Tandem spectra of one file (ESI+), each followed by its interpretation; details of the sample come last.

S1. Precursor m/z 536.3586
75.0441 (rel. 45) <C3H7O2+>, 81.0700 (rel. 41) <C6H9+>, 95.0856 (rel. 35),
113.0962 (rel. 50) <C7H13O+>, 117.0912 (rel. 39), 135.0805 (rel. 381) <C9H11O+>,
153.0884 (rel. 84), 170.1540 (rel. 999) <C10H20NO+>, 171.1578 (rel. 26),
173.0962 (rel. 97) <C12H13O+>, 183.0992 (rel. 57), 184.0735 (rel. 113) <C9H12O4+•>,
209.1172 (rel. 583) <C12H17O3+>, 210.1216 (rel. 31), 251.1642 (rel. 370) <C15H23O3+>,
309.2064 (rel. 76) <C18H29O4+>, 347.2195 (rel. 64), 350.3047 (rel. 57) <C22H40NO2+>,
495.2687 (rel. 106), 500.2986 (rel. 250), 501.3012 (rel. 43),
519.4534 (rel. 29)
Best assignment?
Ion formula C30H50NO7+; adduct and structure open. Class: Benzene and substituted derivatives. This scan alone may not settle the call. Estimated probability 0.94. Retention 410 s.

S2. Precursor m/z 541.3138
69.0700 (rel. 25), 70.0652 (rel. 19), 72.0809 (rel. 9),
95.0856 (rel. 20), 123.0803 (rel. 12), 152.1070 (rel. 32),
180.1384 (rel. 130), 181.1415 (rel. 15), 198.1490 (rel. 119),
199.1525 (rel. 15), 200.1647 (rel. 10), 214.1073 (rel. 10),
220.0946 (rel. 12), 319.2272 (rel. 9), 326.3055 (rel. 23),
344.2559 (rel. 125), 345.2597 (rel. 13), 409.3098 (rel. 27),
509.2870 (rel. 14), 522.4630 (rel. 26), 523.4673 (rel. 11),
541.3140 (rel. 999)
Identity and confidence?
Mass differences fit CH4O to 509.2870. Small ions: 152.1070 C9H14NO+, 123.0803 C8H11O+, 95.0856 C7H11+, 72.0809 C4H10N+, 70.0652 C4H8N+, 69.0700 C5H9+. Retention 408 s.

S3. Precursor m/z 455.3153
69.0700 (rel. 162) <C5H9+>, 81.0700 (rel. 127) <C6H9+>, 95.0856 (rel. 129) <C7H11+>,
97.0649 (rel. 159) <C6H9O+>, 99.0805 (rel. 188) <C6H11O+>, 107.0856 (rel. 115) <C8H11+>,
113.0598 (rel. 197) <C6H9O2+>, 119.0856 (rel. 119) <C9H11+>, 121.1012 (rel. 96),
125.0962 (rel. 109) <C8H13O+>, 139.1118 (rel. 118) <C9H15O+>, 179.0680 (rel. 215),
203.1068 (rel. 352) <C13H15O2+>, 253.1953 (rel. 260) <C19H25+>, 271.2057 (rel. 100) <C19H27O+>,
281.2265 (rel. 179) <C21H29+>, 377.2844 (rel. 114) <C27H37O+>, 395.2949 (rel. 133) <C27H39O2+>,
409.2730 (rel. 135) <C27H37O3+>, 437.3065 (rel. 520) <C29H41O3+>, 438.3103 (rel. 98),
455.3168 (rel. 999) <C29H43O4+ (precursor)>
What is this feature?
Ion formula probably C29H43O4+. This scan alone may not settle the call. Estimated probability 0.89. Retention 408 s.

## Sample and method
Organism or sample type: Alternaria
Mass spectrometer: Q Exactive
Study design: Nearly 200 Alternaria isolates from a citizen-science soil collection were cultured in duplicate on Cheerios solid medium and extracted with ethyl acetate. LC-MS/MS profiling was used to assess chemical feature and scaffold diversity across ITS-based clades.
This injection: method: C18 reverse phase, positive ESI, Q Exactive; extract: ethyl acetate; material: fungal culture extract; time: 3 weeks
Dataset: Chemical and Genetic Fungal Diversity
Accession: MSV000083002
